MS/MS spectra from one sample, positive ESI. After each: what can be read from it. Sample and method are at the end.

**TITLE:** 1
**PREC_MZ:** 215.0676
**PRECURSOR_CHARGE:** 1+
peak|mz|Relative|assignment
1|97.0047|1000|CH6O3P+ loss of C5H10O3
2|101.0595|229|C5H9O2+ loss of CH7O4P
3|119.0702|391|C5H11O3+ loss of CH5O3P
4|137.0809|81|
5|165.0312|60|C5H10O4P+ loss of CH6O2
6|215.0683|133|C6H16O6P+ (precursor)
$$$$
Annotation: Tentative composition C6H16O6P+. Likely class: Organic phosphonic acids and derivatives. Elutes at 2.3 min.

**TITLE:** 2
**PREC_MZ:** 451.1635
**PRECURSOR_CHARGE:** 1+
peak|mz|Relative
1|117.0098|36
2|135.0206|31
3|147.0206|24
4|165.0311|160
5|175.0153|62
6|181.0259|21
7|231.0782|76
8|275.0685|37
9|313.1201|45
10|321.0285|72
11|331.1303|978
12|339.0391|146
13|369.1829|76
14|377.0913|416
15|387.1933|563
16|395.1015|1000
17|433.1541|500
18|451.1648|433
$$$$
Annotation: Losses from the precursor: H2O to 433.1541, C4H8 to 395.1015. Tentative formulas, best first: C19H33O8P2+ (score 0.64, explains 100%); C24H29NaO5P+ (score 0.13, explains 100%). If right, neutral C19H32O8P2, [M+H]+. Assuming C19H33O8P2+: main product ions: 433.1541 C19H31O7P2+, 395.1015 C15H25O8P2+, 377.0913 C15H23O7P2+, 369.1829 C19H30O5P+, 339.0391 C11H17O8P2+, 321.0285 C11H15O7P2+, 313.1201 C15H22O5P+, 231.0782 C10H16O4P+, 175.0153 C6H8O4P+, 165.0311 C5H10O4P+. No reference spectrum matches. Elutes at 2.4 min.

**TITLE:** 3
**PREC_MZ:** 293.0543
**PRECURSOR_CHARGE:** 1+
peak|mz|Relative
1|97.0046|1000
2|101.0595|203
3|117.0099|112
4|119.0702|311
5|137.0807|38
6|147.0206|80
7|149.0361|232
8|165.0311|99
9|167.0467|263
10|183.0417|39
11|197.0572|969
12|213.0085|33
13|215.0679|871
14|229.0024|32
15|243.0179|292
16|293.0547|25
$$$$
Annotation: Reads as inorganic or metal-containing ion. This scan alone may not settle the call. Elutes at 2.4 min.

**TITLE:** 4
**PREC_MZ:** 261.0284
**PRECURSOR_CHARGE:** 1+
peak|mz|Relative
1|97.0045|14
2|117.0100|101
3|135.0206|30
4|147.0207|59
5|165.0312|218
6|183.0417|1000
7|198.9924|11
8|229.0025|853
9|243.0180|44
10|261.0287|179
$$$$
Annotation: Reads as metal adduct ion. Elutes at 2.5 min.

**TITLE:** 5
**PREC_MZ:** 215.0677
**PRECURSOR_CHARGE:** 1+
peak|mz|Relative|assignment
1|97.0046|1000|CH6O3P+ loss of C5H10O3
2|101.0594|245|C5H9O2+ loss of CH7O4P
3|119.0702|375|C5H11O3+ loss of CH5O3P
4|137.0809|78|
5|165.0311|75|C5H10O4P+ loss of CH6O2
6|197.0569|10|
7|215.0683|128|C6H16O6P+ (precursor)
$$$$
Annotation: Tentative composition C6H16O6P+. Elutes at 2.5 min.

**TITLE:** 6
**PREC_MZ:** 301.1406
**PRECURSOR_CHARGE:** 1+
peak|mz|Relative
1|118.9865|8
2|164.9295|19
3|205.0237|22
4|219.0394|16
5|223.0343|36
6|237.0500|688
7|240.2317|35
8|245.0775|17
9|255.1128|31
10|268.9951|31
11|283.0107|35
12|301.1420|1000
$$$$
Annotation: Composition C16H22NaO4+; not identified further. This ion alone may not settle the call. Elutes at 2.6 min.

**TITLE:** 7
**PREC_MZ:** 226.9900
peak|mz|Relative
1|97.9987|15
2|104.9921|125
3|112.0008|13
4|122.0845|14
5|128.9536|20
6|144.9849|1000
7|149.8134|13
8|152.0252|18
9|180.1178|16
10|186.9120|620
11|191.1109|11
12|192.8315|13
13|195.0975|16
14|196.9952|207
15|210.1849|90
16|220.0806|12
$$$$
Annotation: Reads as inorganic or metal-containing ion. Elutes at 2.7 min.

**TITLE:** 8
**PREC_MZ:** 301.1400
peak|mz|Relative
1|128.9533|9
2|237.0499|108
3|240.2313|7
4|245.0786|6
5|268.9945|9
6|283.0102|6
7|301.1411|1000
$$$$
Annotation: Composition C16H22NaO4+; not identified further. This ion alone may not settle the call. Elutes at 2.8 min.

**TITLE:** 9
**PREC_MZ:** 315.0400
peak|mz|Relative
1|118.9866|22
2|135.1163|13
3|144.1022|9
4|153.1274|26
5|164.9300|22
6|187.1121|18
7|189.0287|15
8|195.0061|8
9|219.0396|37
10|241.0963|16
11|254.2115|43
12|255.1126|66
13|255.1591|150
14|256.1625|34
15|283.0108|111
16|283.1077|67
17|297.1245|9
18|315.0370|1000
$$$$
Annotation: Formula: undetermined. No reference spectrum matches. Elutes at 2.9 min.

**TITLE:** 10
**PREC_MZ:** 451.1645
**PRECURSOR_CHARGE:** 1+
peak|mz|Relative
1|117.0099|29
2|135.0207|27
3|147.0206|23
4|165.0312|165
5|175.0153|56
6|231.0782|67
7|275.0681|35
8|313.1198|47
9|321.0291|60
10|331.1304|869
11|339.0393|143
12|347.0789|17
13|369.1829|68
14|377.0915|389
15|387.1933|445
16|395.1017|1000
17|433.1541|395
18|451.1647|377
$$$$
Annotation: Losses from the precursor: H2O to 433.1541, C4H8 to 395.1017. Tentative formulas, best first: C19H33O8P2+ (score 0.34, explains 98%). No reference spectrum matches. Elutes at 2.9 min.

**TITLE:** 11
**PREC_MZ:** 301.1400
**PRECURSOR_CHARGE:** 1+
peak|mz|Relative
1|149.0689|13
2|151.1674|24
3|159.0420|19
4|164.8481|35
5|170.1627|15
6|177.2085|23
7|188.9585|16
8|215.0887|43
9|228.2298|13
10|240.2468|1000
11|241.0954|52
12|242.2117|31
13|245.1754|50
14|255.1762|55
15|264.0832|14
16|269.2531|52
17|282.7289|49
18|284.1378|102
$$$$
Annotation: Tentative composition C16H22NaO4+. This scan alone may not settle the call. Elutes at 3.0 min.

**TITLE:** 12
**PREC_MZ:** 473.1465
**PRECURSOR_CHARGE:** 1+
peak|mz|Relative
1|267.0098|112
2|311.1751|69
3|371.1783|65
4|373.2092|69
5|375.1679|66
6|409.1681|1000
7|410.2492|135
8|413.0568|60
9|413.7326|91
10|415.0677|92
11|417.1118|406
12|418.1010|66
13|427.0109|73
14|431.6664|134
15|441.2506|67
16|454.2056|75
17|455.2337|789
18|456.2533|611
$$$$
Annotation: Tentative composition C24H26ClN2O6+. Elutes at 3.0 min.

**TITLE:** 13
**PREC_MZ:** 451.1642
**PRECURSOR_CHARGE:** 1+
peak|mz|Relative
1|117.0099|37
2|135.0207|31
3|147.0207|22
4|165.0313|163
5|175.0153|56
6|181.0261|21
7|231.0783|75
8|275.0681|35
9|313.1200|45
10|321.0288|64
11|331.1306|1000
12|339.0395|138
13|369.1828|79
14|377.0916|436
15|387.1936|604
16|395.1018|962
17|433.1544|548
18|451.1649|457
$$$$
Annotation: Losses from the precursor: H2O to 433.1544, C4H8 to 395.1018. Tentative formulas, best first: C19H33O8P2+ (score 0.37, explains 100%). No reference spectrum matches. Elutes at 3.1 min.

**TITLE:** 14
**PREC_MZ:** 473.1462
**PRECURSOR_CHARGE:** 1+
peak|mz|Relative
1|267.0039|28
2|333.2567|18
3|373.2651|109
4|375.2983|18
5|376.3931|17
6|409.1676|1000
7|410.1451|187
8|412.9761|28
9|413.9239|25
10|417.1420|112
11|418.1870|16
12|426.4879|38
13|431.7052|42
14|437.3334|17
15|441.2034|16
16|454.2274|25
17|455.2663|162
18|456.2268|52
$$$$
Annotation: Tentative composition C24H26ClN2O6+. Elutes at 3.1 min.

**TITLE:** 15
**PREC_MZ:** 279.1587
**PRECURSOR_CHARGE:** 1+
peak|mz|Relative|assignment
1|95.0855|38|
2|106.0439|17|
3|109.1011|34|
4|123.1165|23|
5|149.0233|1000|C8H5O3+ loss of C8H18O
6|180.9035|32|
7|185.1064|16|
8|192.0647|19|
9|243.9606|19|
10|246.2066|18|
11|260.8627|73|
12|261.1860|17|
$$$$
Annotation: Tentatively Dibutyl phthalate, CCCCOC(=O)c1ccccc1C(=O)OCCCC or a related isomer (C16H22O4, [M+H]+). Likely class: Benzene and substituted derivatives. Elutes at 3.1 min.
Ranked candidates for C16H22O4 [M+H]+: Dibutyl phthalate, CCCCOC(=O)c1ccccc1C(=O)OCCCC (0.51); Diisobutyl phthalate, CC(C)COC(=O)c1ccccc1C(=O)OCC(C)C (0.07); MEHP, CCCCC(CC)COC(=O)c1ccccc1C(=O)O (0.05); other (0.37)

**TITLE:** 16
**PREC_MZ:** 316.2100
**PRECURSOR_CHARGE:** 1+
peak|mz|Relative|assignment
1|102.0912|34|C5H12NO+
2|123.1169|16|C9H15+ loss of C7H15NO5
3|144.1023|16|C7H14NO2+ loss of C9H16O3
4|155.1431|24|C10H19O+ loss of C6H11NO4
5|159.0648|21|C7H11O4+ loss of C9H19NO
6|176.0917|113|C7H14NO4+ loss of C9H16O
7|184.1689|8|
8|216.1230|396|C10H18NO4+ loss of C6H12O
9|255.1591|7|
10|255.2155|6|
11|256.1623|35|
12|257.1754|125|C14H25O4+ loss of C2H5NO
13|260.1490|14|
14|316.2123|1000|C16H30NO5+ (precursor)
$$$$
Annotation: Ion C16H30NO5+, likely [M+H]+ of C16H29NO5; structure open. Elutes at 3.2 min.
Ranked candidates for C16H29NO5 [M+H]+: COC(=O)CCC(=O)OCCN1C(C)(C)CC(O)CC1(C)C (0.37); C=C(CC(=O)OC)OOCCN1C(C)(C)CC(O)CC1(C)C (0.17); other (0.46)

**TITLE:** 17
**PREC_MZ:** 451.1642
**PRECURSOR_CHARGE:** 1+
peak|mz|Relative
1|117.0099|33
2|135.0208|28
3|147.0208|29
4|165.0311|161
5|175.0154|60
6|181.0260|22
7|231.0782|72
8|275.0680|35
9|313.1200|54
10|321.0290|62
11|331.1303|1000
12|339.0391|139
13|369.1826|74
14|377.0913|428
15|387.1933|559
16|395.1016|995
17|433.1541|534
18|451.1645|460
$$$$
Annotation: Losses from the precursor: H2O to 433.1541, C4H8 to 395.1016. Tentative formulas, best first: C19H33O8P2+ (score 0.39, explains 100%). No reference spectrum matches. Elutes at 3.2 min.

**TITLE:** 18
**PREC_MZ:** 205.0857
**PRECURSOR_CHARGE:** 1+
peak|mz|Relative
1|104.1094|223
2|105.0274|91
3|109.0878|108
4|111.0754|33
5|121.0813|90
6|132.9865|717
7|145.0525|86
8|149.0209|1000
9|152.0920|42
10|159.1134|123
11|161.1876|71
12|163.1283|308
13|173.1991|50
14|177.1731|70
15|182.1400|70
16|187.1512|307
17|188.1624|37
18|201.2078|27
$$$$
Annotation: Composition C12H13O3+; not identified further. This scan alone may not settle the call. Some main peaks are unassigned, so the spectrum may be mixed. Elutes at 3.3 min.

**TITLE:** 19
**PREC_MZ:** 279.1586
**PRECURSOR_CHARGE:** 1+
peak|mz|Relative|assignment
1|95.0853|34|
2|109.1022|18|
3|139.9687|15|
4|149.0232|1000|C8H5O3+ loss of C8H18O
5|159.1825|20|
6|163.1100|17|
7|168.8157|20|
8|182.9296|18|
9|189.8462|19|
10|220.8896|19|
11|260.8611|62|
12|261.2187|31|
$$$$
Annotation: Ion C16H23O4+, likely [M+H]+ of C16H22O4; structure open. This scan alone may not settle the call. Elutes at 3.3 min.
Ranked candidates for C16H22O4 [M+H]+: Dibutyl phthalate, CCCCOC(=O)c1ccccc1C(=O)OCCCC (0.25); Diisobutyl phthalate, CC(C)COC(=O)c1ccccc1C(=O)OCC(C)C (0.06); Octyl hydrogen phthalate, CCCCCCCCOC(=O)c1ccccc1C(=O)O (0.06); other (0.63)

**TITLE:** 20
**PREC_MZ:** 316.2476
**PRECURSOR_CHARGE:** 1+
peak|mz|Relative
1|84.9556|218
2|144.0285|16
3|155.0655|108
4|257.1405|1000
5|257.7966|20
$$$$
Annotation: Tentative composition C17H34NO4+. Some main peaks are unassigned, so the spectrum may be mixed. Elutes at 3.3 min.

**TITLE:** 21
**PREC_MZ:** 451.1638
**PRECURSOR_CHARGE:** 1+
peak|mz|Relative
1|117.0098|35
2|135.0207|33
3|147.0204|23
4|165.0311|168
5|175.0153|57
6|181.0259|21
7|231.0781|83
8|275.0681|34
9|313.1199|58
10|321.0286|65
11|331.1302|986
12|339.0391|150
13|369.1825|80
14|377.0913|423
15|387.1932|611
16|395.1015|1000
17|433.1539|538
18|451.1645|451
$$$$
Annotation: Losses from the precursor: H2O to 433.1539, C4H8 to 395.1015. Tentative formulas, best first: C19H33O8P2+ (score 0.63, explains 100%); C24H29NaO5P+ (score 0.11, explains 100%). If right, neutral C19H32O8P2, [M+H]+. Assuming C19H33O8P2+: fragment formulas: 433.1539 C19H31O7P2+, 395.1015 C15H25O8P2+, 377.0913 C15H23O7P2+, 369.1825 C19H30O5P+, 339.0391 C11H17O8P2+, 321.0286 C11H15O7P2+, 313.1199 C15H22O5P+, 231.0781 C10H16O4P+, 175.0153 C6H8O4P+, 165.0311 C5H10O4P+. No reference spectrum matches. Elutes at 3.4 min.

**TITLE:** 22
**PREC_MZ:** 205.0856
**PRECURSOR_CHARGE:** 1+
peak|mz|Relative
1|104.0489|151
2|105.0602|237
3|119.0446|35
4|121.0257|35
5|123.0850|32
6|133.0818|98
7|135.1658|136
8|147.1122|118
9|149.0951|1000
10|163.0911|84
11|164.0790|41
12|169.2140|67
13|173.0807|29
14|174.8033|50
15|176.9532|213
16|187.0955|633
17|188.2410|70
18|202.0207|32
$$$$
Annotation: Tentative composition C12H13O3+. This scan alone may not settle the call. Some main peaks are unassigned, so the spectrum may be mixed. Elutes at 3.5 min.

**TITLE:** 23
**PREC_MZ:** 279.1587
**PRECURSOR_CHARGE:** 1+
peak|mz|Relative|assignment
1|95.0854|24|
2|149.0232|1000|C8H5O3+ loss of C8H18O
3|180.9050|21|
4|189.1376|19|
5|201.0475|40|
6|260.8614|53|
7|261.2190|27|
$$$$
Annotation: Ion C16H23O4+, likely [M+H]+ of C16H22O4; structure open. Elutes at 3.5 min.
Ranked candidates for C16H22O4 [M+H]+: Dibutyl phthalate, CCCCOC(=O)c1ccccc1C(=O)OCCCC (0.30); Diisobutyl phthalate, CC(C)COC(=O)c1ccccc1C(=O)OCC(C)C (0.11); MEHP, CCCCC(CC)COC(=O)c1ccccc1C(=O)O (0.07); Octyl hydrogen phthalate, CCCCCCCCOC(=O)c1ccccc1C(=O)O (0.05); other (0.47)

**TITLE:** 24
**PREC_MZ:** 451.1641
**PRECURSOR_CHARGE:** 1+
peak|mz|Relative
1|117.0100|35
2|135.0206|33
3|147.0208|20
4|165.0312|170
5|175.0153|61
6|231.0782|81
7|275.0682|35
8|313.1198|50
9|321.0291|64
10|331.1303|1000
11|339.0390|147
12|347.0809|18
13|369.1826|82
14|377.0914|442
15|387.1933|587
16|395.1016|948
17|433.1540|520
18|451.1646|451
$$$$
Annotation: Losses from the precursor: H2O to 433.1540, C4H8 to 395.1016. Tentative formulas, best first: C19H33O8P2+ (score 0.40, explains 100%). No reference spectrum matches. Elutes at 3.6 min.

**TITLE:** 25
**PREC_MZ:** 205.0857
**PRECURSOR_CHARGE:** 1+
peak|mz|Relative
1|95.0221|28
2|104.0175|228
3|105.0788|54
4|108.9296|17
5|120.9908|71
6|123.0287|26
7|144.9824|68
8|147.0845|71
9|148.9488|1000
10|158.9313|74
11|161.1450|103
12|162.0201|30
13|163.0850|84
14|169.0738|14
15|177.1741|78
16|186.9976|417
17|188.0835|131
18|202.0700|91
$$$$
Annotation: Tentative composition C12H13O3+. This scan alone may not settle the call. Some main peaks are unassigned, so the spectrum may be mixed. Elutes at 3.6 min.

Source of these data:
Organism or sample type: Homo sapiens
Acquired on: LTQ Velos ETD
Study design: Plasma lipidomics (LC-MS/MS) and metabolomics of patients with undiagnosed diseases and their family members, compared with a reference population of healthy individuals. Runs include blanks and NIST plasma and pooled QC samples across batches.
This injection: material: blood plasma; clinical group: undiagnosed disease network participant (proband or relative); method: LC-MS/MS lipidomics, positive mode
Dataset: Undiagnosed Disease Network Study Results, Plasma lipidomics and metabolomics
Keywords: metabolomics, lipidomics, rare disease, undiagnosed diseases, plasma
